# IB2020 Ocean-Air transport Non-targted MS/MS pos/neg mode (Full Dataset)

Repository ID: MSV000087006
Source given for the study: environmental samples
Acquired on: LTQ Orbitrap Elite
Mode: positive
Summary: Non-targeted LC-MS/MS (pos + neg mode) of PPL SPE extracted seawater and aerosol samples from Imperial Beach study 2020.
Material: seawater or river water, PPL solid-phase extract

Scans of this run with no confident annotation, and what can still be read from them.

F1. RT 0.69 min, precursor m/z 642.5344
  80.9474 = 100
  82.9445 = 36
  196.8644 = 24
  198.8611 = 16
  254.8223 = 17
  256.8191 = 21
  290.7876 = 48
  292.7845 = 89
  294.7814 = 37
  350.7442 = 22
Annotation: Reads as inorganic or metal-containing ion. (p = 0.80)

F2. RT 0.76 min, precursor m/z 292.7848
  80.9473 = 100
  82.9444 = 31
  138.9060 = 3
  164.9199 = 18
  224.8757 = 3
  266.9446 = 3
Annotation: Reads as inorganic or metal-containing ion. (p = 0.80)

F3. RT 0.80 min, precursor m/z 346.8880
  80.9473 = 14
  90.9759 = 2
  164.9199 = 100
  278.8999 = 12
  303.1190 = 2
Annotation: Reads as inorganic or metal-containing ion. (p = 0.80)

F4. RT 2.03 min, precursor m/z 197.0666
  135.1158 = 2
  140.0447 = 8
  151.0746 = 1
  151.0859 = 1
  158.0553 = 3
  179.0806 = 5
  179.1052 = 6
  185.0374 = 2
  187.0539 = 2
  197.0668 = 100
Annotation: Ion C7H9N4O3+, likely [M+H]+ of C7H8N4O3; structure open.

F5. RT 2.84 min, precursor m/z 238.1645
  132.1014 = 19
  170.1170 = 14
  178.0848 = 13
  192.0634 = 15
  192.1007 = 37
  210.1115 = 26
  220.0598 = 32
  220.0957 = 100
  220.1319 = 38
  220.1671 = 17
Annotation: Tentative composition C10H24NO5+. This spectrum alone may not be enough to confirm it.

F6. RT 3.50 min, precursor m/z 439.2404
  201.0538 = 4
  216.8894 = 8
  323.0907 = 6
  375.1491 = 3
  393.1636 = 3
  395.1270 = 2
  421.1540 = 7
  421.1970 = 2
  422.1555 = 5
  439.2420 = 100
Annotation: No confident formula. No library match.

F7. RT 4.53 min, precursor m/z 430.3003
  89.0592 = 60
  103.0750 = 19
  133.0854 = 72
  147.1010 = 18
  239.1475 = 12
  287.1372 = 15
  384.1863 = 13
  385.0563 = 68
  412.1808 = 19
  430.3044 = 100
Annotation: By mass alone: 147.1010 C7H15O3+, 133.0854 C6H13O3+, 103.0750 C5H11O2+, 89.0592 C4H9O2+. Possible markers: 133.0854 (polyethylene glycol unit), 89.0592 (polyethylene glycol unit). No confident formula. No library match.

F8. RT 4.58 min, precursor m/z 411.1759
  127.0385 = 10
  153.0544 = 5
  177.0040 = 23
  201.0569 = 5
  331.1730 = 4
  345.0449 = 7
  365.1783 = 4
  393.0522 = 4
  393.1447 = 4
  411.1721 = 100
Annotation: By mass alone: 153.0544 C8H9O3+, 127.0385 C6H7O3+. No confident formula. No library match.

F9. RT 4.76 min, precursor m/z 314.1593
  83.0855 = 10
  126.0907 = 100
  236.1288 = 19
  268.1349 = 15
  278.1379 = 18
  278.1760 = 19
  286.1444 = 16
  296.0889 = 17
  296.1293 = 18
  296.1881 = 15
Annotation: Ion formula C15H24NO6+; adduct and structure open. This scan alone may not settle the call.

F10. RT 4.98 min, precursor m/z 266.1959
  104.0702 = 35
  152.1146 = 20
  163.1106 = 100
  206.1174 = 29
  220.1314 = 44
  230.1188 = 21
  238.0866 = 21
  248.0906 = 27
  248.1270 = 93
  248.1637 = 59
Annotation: Tentative composition C12H28NO5+. Another ion of the same compound would help confirm this.

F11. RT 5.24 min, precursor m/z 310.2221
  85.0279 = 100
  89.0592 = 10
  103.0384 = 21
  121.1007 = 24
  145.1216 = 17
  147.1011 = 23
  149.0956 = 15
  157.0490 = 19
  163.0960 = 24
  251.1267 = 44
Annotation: By mass alone: 163.0960 C7H15O4+, 147.1011 C7H15O3+, 145.1216 C8H17O2+, 103.0384 C4H7O3+, 89.0592 C4H9O2+, 85.0279 C4H5O2+. No confident formula. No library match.

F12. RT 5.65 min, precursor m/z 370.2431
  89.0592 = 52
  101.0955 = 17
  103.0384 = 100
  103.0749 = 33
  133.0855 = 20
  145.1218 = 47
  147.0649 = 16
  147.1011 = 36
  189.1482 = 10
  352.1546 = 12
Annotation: Tentative formulas, best first: C16H36NO8+, score 0.89. If C16H36NO8+: main product ions: 189.1482 C10H21O3+, 147.1011 C7H15O3+, 147.0649 C6H11O4+, 145.1218 C8H17O2+, 133.0855 C6H13O3+, 103.0749 C5H11O2+, 103.0384 C4H7O3+, 101.0955 C6H13O+, 89.0592 C4H9O2+. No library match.

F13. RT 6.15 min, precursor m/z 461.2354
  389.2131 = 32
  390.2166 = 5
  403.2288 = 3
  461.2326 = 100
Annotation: Ion C20H38NaO10+, likely [M+Na]+ of C20H38O10; structure open. Likely class: Carboxylic acids and derivatives. This scan alone may not settle the call. (p = 0.89).
Annotated peaks: 389.2131 C17H34NaO8+ (loss of C3H4O2); 403.2288 C18H36NaO8+ (loss of C2H2O2); 461.2326 C20H38NaO10+ precursor
Structure candidates for C20H38O10 [M+Na]+, most likely first: 0.10 CC(COC(C)COC(C)COC(C)COC(C)COC(C)C(=O)O)OCC(=O)O (in silico); 0.06 C=CCOCCOCCOCCOCCOCCOCCOCCOCCC(=O)O; 0.84 none of these

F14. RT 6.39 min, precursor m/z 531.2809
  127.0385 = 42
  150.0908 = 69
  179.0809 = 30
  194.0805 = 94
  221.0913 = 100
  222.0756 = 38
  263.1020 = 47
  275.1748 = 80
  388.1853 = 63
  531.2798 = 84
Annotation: By mass alone: 150.0908 C9H12NO+, 127.0385 C6H7O3+. Tentative formulas, best first: C27H39N4O7+, score 0.31. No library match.

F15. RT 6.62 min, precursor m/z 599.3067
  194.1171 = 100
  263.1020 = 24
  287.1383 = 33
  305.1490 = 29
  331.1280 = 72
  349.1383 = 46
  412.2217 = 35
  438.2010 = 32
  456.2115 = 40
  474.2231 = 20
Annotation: Ion C31H43N4O8+, likely [M+H]+ of C31H42N4O8; structure open. (p = 0.77).
Annotated peaks: 194.1171 C11H16NO2+; 263.1020 C13H15N2O4+; 287.1383 C16H19N2O3+; 305.1490 C16H21N2O4+; 331.1280 C17H19N2O5+; 349.1383 C17H21N2O6+; 412.2217 C23H30N3O4+; 438.2010 C24H28N3O5+; 456.2115 C24H30N3O6+
